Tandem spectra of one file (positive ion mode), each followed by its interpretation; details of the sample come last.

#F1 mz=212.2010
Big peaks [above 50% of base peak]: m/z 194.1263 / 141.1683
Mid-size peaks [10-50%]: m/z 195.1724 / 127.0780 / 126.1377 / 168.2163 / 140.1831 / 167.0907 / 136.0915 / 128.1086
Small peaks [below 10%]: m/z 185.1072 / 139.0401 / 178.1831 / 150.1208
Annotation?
Best ion formula, uncertain: C13H26NO+. This scan alone may not settle the call. Much of the strong signal is not assigned to this ion. Observed at 10.2 min.

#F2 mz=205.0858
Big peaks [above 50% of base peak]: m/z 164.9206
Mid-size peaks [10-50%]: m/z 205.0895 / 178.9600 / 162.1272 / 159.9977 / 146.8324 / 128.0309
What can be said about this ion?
Reads as inorganic or metal-containing ion. This scan alone may not settle the call. Confidence 0.78. Observed at 10.4 min.

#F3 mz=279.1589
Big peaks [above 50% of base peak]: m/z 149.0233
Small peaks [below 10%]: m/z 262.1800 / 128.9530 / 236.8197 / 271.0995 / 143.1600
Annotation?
C16H23O4+; most likely C16H22O4 as [M+H]+. No structure assigned. Likely class: Benzene and substituted derivatives. Confidence 0.98. Observed at 10.8 min.
Peak assignments: 149.0233 C8H5O3+
Structure candidates for C16H22O4 [M+H]+, most likely first: Dibutyl phthalate, CCCCOC(=O)c1ccccc1C(=O)OCCCC (0.30); Diisobutyl phthalate, CC(C)COC(=O)c1ccccc1C(=O)OCC(C)C (0.11); MEHP, CCCCC(CC)COC(=O)c1ccccc1C(=O)O (0.07); Octyl hydrogen phthalate, CCCCCCCCOC(=O)c1ccccc1C(=O)O (0.05); other (0.47)

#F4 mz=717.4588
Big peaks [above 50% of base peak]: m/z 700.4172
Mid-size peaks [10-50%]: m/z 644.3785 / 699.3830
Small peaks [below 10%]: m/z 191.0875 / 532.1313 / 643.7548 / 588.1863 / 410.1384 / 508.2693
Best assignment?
Best ion formula, uncertain: C42H61N4O6+. This scan alone may not settle the call. Observed at 10.6 min.

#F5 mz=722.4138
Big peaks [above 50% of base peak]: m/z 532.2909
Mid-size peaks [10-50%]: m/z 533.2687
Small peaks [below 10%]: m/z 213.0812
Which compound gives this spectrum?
[M+Na]+ of C42H57N3O6; best candidate, uncertain: Antioxidant TH-1790, Cc1cc(C(C)(C)C)c(O)c(C)c1Cn1c(=O)n(Cc2c(C)cc(C(C)(C)C)c(O)c2C)c(=O)n(Cc2c(C)cc(C(C)(C)C)c(O)c2C)c1=O. This scan alone may not settle the call. Confidence 0.53. Observed at 10.6 min.
Structure candidates for C42H57N3O6 [M+Na]+, most likely first: Antioxidant TH-1790, Cc1cc(C(C)(C)C)c(O)c(C)c1Cn1c(=O)n(Cc2c(C)cc(C(C)(C)C)c(O)c2C)c(=O)n(Cc2c(C)cc(C(C)(C)C)c(O)c2C)c1=O (0.53); CCc1cc(Cn2c(=O)n(Cc3cc(CC)c(O)c(C(C)(C)C)c3)c(=O)n(Cc3cc(CC)c(O)c(C(C)(C)C)c3)c2=O)cc(C(C)(C)C)c1O (0.03); CC(C)c1cc(Cn2c(=O)n(Cc3cc(C(C)C)c(O)c(C(C)C)c3)c(=O)n(Cc3cc(C(C)C)c(O)c(C(C)C)c3)c2=O)cc(C(C)C)c1O (0.03); other (0.41)

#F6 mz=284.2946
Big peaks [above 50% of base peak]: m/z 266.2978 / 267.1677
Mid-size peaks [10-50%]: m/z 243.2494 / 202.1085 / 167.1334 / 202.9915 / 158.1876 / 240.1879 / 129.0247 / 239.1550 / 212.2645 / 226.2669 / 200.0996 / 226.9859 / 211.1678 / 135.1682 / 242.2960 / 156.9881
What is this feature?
Best ion formula, uncertain: C18H38NO+. Much of the strong signal is not assigned to this ion. Observed at 10.5 min.

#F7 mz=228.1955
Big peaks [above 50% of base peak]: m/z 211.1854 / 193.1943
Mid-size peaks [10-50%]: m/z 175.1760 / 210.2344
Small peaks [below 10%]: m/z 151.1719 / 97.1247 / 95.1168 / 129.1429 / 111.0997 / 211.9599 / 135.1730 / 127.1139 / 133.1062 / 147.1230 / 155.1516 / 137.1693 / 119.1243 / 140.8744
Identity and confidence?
Best ion formula, uncertain: C13H26NO2+. Much of the strong signal is not assigned to this ion. Observed at 10.3 min.

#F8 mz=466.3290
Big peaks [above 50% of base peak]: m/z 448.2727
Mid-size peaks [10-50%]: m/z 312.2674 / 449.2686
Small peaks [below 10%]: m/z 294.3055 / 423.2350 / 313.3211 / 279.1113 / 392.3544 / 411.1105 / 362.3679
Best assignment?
Ion formula C23H49NO6P+; adduct and structure open. This scan alone may not settle the call. Much of the strong signal is not assigned to this ion. Observed at 10.3 min.

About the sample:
Species: Homo sapiens
Mass spectrometer: LTQ Orbitrap Velos
Run details: time: 24 h post infection; treatment: Zika virus infection; strain: Huh7 cell line; method: positive ion mode lipidomics, LC-MS/MS; material: cultured cells (lipid extract)
Title: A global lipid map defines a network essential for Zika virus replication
Tags: lipidomics, Zika virus
